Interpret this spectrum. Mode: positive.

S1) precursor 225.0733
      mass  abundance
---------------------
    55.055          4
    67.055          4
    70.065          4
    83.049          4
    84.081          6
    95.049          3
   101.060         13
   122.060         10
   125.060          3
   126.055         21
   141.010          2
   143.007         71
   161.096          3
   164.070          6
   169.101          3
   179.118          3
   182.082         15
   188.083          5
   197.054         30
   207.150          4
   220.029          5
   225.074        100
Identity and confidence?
Best ion formula, uncertain: C9H14NaO5+. Another ion of the same compound would help confirm this. Observed at 138 s.

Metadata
Species: Mus musculus
Mass spectrometer: Q Exactive
Strain: C57BL/6N
Method: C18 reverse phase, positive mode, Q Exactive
Time: surgery
Latitude and longitude as deposited: 42.06 N, 87.67 W
Treatment: BBS (control)
Sleep: ad libitum
Material: stool
Extract: methanol-water (1:1)
Dataset: ONR Primary - Stool
MassIVE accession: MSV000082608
